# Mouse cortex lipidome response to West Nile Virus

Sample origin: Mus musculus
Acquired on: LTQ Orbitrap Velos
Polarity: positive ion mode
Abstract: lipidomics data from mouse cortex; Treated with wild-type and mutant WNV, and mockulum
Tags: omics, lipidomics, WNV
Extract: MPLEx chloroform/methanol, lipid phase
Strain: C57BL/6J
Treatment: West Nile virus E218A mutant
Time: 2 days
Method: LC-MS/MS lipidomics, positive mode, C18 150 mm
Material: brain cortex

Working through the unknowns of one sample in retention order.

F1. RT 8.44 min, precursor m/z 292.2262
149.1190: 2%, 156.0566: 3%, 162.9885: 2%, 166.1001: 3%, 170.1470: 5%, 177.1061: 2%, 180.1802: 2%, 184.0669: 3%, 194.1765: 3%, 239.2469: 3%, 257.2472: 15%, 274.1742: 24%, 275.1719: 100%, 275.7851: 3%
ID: Composition C18H30NO2+; not identified further. A better scan would help confirm this. Much of the strong signal is not assigned to this ion.

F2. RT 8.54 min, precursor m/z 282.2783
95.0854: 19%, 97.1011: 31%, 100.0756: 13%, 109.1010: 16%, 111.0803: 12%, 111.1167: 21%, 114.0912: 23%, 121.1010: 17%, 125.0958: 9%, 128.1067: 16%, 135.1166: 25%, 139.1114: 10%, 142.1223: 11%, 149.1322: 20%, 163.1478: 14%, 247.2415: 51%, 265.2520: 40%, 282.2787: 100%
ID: A weak lead: FA 18:1 amide, C18H35NO, [M+H]+. Estimated probability 0.53.
Assigned peaks: m/z 95.0854 C7H11+; m/z 97.1011 C7H13+; m/z 100.0756 C5H10NO+; m/z 109.1010 C8H13+; m/z 111.0803 C7H11O+; m/z 111.1167 C8H15+; m/z 114.0912 C6H12NO+; m/z 121.1010 C9H13+; m/z 125.0958 C8H13O+; m/z 128.1067 C7H14NO+; m/z 135.1166 C10H15+; m/z 139.1114 C9H15O+; m/z 142.1223 C8H16NO+; m/z 149.1322 C11H17+; m/z 247.2415 C18H31+ (loss of H2O + NH3); m/z 265.2520 C18H33O+ (loss of NH3); m/z 282.2787 precursor

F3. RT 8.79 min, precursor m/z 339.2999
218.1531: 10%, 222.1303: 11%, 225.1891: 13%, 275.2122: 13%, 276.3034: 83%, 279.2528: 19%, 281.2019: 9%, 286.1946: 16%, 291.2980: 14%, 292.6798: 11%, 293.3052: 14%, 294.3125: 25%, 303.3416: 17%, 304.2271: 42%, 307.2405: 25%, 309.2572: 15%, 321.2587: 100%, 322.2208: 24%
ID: Ion formula probably C20H39N2O2+. A better scan would help confirm this. Much of the strong signal is not assigned to this ion.

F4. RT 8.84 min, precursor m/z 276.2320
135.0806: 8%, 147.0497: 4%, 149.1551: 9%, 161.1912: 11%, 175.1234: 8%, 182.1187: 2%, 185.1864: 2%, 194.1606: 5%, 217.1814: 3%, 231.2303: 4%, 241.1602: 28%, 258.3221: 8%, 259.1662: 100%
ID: Composition C18H30NO+; not identified further. A better scan would help confirm this. Much of the strong signal is not assigned to this ion.

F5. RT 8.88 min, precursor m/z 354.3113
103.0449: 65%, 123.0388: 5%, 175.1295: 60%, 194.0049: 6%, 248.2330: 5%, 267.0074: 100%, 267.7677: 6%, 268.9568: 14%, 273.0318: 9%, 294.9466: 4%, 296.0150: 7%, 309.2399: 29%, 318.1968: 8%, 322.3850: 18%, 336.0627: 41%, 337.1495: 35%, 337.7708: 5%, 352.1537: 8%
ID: Reads as siloxane background ion. A better scan would help confirm this. Estimated probability 0.91.

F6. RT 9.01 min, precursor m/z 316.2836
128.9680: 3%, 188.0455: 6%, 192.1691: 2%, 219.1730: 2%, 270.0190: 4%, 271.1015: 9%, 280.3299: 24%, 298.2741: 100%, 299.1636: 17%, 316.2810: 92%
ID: Neutral losses: H2O to 298.2741. Tentative formulas, best first: C18H38NO3+ 0.66. Top candidate: [M+H]+ of C18H37NO3. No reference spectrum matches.

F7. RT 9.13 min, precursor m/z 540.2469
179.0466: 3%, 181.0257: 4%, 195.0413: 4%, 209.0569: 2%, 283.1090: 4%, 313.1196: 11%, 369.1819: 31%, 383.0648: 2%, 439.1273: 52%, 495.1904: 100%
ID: Neutral losses: C2H7N to 495.1904. Tentative formulas, best first: C23H44NO9P2+ 0.40. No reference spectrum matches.

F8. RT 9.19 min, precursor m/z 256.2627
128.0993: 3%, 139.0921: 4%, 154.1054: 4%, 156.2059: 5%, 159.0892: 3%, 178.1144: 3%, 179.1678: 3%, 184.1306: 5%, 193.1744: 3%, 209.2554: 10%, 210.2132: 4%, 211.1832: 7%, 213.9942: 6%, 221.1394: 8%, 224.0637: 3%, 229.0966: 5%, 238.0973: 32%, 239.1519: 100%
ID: Ion formula probably C16H34NO+.

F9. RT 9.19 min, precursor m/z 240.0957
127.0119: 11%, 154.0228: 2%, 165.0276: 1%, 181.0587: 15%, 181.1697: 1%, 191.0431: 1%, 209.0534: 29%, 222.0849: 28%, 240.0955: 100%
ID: Neutral losses: H2O to 222.0849, CH5N to 209.0534. Formula: undetermined. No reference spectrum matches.

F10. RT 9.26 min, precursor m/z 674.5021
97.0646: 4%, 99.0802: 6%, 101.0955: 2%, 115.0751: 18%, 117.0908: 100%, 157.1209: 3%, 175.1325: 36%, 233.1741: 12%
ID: Likely PPG (11), CC(O)COC(C)COC(C)COC(C)COC(C)COC(C)COC(C)COC(C)COC(C)COC(C)COC(C)CO (C33H68O12, [M+NH4]+). Estimated probability 0.71.
Assigned peaks: m/z 97.0646 C6H9O+; m/z 99.0802 C6H11O+; m/z 115.0751 C6H11O2+; m/z 117.0908 C6H13O2+; m/z 175.1325 C9H19O3+; m/z 233.1741 C12H25O4+
Structure candidates for C33H68O12 [M+NH4]+, most likely first: PPG (11), CC(O)COC(C)COC(C)COC(C)COC(C)COC(C)COC(C)COC(C)COC(C)COC(C)COC(C)CO, p=0.71; not listed, p=0.29

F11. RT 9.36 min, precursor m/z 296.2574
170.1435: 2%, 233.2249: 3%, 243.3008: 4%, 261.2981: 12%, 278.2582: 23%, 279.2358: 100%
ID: Composition C18H34NO2+; not identified further. A better scan would help confirm this. Much of the strong signal is not assigned to this ion.

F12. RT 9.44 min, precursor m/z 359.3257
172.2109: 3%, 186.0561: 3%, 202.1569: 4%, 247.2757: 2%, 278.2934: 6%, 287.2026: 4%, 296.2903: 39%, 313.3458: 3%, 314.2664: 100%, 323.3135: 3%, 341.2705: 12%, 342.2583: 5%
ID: Composition C20H43N2O3+; not identified further. A better scan would help confirm this.

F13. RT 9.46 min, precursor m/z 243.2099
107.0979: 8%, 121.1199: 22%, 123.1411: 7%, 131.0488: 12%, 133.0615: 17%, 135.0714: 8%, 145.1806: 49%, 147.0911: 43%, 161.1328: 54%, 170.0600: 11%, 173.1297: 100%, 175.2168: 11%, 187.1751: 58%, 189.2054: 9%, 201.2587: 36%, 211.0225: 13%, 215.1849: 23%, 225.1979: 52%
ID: Composition C18H27+; not identified further. A better scan would help confirm this. Much of the strong signal is not assigned to this ion.

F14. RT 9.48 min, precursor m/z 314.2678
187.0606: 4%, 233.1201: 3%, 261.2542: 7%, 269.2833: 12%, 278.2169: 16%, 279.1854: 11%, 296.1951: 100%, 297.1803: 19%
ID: Ion formula probably C18H36NO3+. Much of the strong signal is not assigned to this ion.

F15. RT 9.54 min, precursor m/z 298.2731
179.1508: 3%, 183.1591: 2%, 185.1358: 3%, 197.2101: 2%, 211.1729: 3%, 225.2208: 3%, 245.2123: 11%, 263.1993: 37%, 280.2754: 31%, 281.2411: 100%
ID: Ion formula probably C18H36NO2+. Much of the strong signal is not assigned to this ion.
